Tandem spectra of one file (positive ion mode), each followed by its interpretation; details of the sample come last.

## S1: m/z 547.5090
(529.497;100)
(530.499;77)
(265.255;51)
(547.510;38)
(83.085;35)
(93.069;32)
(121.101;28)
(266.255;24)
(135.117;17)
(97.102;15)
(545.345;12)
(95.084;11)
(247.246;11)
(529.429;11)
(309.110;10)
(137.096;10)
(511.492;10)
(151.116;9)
Best ion formula, uncertain: C36H67O3+. A better scan would help confirm this. Retention 585 s.

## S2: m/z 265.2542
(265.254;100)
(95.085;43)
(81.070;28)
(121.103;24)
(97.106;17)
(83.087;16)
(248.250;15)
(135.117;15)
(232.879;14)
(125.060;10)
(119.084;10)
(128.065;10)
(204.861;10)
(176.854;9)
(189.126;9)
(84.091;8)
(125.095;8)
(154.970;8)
Best ion formula, uncertain: C18H33O+. Possibly formed in the source. Retention 582 s.

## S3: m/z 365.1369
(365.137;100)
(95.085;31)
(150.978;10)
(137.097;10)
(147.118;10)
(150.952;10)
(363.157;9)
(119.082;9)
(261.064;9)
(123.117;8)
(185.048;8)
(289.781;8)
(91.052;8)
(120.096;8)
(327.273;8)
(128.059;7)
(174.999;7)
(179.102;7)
Best ion formula, uncertain: C20H22NaO5+. Retention 574 s.

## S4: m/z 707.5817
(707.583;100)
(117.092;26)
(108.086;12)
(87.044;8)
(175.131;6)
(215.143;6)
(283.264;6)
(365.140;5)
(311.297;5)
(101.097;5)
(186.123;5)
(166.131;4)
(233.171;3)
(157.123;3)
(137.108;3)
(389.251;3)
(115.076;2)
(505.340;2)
Low-mass fragments fit 157.123 C9H17O2+, 137.108 C8H13N2+, 117.092 C6H13O2+, 87.044 C4H7O2+. Retention 577 s.

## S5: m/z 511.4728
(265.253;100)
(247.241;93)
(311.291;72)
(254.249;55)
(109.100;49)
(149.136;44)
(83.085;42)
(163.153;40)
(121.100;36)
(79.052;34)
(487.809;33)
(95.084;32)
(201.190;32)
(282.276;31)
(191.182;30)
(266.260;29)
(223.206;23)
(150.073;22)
Best ion formula, uncertain: C32H63O4+. Much of the strong signal is not assigned to this ion. Retention 588 s.

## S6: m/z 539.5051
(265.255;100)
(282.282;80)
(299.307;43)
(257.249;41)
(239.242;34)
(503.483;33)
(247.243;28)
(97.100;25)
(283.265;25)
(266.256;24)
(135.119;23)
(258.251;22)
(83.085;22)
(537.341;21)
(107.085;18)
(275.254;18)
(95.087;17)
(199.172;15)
The ion is C34H67O4+. A better scan would help confirm this. Retention 578 s.

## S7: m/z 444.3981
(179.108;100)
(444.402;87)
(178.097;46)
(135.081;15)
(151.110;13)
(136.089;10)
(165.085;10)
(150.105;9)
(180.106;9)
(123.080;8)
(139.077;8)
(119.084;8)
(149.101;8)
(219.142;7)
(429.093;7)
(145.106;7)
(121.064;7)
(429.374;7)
Low-mass fragments fit 135.081 C9H11O+, 123.080 C8H11O+. Retention 577 s.

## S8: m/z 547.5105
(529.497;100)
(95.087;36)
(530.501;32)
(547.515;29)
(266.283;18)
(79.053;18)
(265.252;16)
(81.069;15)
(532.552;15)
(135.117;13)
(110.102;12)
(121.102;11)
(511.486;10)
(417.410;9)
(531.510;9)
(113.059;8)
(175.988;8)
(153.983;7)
Best ion formula, uncertain: C36H67O3+. Retention 583 s.

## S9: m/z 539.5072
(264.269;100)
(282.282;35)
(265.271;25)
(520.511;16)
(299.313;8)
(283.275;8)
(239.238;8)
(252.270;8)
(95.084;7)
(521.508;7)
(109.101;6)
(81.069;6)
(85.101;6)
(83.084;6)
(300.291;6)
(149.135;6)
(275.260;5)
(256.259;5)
Best ion formula, uncertain: C34H67O4+. A better scan would help confirm this. Much of the strong signal is not assigned to this ion. Retention 589 s.

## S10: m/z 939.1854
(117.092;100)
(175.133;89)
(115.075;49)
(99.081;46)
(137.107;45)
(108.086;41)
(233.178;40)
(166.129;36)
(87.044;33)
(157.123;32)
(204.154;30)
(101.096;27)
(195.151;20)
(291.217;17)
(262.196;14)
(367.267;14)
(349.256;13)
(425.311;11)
Low-mass fragments fit 157.123 C9H17O2+, 137.107 C8H13N2+, 117.092 C6H13O2+, 115.075 C6H11O2+, 101.096 C6H13O+, 99.081 C6H11O+, 87.044 C4H7O2+. Retention 587 s.

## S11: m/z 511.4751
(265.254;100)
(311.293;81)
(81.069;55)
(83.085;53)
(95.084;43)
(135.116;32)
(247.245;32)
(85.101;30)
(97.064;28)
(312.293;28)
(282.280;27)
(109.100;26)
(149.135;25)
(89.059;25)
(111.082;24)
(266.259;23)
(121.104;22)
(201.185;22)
Best ion formula, uncertain: C32H63O4+. A better scan would help confirm this. Retention 589 s.

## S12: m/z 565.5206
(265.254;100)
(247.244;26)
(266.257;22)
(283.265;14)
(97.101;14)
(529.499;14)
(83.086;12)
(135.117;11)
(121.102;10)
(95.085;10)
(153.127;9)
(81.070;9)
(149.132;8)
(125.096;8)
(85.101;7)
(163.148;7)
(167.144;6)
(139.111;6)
The ion is C36H69O4+. Retention 580 s.

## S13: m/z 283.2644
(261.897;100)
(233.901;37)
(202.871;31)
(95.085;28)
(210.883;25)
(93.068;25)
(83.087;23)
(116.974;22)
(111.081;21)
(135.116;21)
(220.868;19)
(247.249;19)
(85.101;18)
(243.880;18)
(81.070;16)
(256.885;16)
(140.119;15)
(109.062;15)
Best ion formula, uncertain: C18H35O2+. Possibly formed in the source. Much of the strong signal is not assigned to this ion. Retention 581 s.

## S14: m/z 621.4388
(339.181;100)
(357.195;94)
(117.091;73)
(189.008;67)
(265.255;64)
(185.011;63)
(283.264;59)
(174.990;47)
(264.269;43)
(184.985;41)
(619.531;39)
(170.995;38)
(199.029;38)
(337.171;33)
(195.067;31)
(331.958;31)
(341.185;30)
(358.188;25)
Low-mass fragments fit 117.091 C6H13O2+. Retention 588 s.

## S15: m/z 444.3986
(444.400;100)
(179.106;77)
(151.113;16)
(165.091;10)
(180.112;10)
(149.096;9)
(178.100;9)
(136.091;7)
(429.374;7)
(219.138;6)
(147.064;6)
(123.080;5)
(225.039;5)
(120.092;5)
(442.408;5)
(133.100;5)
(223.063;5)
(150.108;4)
Low-mass fragments fit 151.113 C10H15O+. Retention 578 s.

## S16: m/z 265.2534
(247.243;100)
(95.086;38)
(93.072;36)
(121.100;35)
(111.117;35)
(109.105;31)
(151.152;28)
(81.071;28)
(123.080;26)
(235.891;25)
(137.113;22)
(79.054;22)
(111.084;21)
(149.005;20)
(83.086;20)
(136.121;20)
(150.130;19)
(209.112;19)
Losses from the precursor: H2O to 247.243. Low-mass fragments fit 123.080 C8H11O+, 111.117 C8H15+, 95.086 C7H11+, 83.086 C6H11+, 79.054 C6H7+. Retention 581 s.

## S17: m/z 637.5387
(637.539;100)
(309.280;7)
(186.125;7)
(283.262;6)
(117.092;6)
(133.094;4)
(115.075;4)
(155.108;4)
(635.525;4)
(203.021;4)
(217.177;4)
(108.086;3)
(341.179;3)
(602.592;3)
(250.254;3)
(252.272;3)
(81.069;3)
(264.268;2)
Low-mass fragments fit 115.075 C6H11O2+. Retention 583 s.

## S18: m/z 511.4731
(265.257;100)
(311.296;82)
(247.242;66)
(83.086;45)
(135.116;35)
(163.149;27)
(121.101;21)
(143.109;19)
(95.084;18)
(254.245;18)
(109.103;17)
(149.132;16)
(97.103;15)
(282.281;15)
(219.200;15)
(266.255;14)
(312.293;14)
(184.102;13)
Best ion formula, uncertain: C32H63O4+. Retention 590 s.

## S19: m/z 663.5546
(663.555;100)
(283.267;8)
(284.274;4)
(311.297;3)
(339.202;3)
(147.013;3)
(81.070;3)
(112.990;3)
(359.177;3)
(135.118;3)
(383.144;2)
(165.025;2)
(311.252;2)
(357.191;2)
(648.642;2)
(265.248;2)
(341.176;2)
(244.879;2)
Low-mass fragments fit 81.070 C6H9+. Retention 588 s.

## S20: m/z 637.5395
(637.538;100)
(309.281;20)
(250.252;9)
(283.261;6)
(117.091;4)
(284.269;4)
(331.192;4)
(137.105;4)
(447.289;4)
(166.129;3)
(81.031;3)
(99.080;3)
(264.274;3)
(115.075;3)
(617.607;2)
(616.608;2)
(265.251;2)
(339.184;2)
Low-mass fragments fit 117.091 C6H13O2+. Retention 586 s.

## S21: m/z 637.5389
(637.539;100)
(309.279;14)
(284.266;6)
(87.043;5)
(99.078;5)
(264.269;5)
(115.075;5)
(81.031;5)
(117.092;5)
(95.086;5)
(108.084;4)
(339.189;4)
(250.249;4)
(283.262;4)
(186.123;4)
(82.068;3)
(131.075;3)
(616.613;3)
Low-mass fragments fit 117.092 C6H13O2+, 95.086 C7H11+. Retention 584 s.

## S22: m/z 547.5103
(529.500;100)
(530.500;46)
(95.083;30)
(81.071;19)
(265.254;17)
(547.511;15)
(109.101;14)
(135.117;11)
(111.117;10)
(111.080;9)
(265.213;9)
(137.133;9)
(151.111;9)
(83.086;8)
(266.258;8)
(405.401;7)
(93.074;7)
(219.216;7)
Best ion formula, uncertain: C36H67O3+. Estimated probability 0.89. Retention 584 s.
Peaks:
547.511 precursor
529.500 C36H65O2+
265.254 C18H33O+
151.111 C10H15O+
137.133 C10H17+
135.117 C10H15+
111.117 C8H15+
111.080 C7H11O+
109.101 C8H13+
83.086 C6H11+
81.071 C6H9+

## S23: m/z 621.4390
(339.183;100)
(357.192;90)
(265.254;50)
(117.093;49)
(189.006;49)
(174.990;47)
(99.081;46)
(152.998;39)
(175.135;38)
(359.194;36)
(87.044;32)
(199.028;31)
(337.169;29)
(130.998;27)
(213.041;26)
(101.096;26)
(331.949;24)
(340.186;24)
Low-mass fragments fit 101.096 C6H13O+, 99.081 C6H11O+, 87.044 C4H7O2+. Retention 589 s.

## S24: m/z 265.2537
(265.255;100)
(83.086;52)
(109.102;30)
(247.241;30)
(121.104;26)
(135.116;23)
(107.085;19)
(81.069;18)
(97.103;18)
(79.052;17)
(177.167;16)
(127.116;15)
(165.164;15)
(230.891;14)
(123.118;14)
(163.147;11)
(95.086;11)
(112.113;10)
Low-mass fragments fit 165.164 C12H21+, 109.102 C8H13+, 107.085 C8H11+, 95.086 C7H11+, 83.086 C6H11+. Retention 582 s.

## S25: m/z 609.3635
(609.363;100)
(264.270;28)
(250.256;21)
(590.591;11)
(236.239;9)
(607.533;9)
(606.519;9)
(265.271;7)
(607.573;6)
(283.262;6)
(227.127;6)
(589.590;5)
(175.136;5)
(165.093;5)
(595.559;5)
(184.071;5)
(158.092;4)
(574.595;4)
Low-mass fragments fit 158.092 C6H12N3O2+. Retention 587 s.

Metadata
Sample origin: Homo sapiens
Acquired on: maXis
Preparation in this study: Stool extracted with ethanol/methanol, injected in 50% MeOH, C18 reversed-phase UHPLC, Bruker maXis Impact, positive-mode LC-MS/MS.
Sample: recent antibiotic use: <6 months; extract: ethanol extraction; material: stool
Dataset: CMI - UVA Fecal Metabolomics 10.11.2018
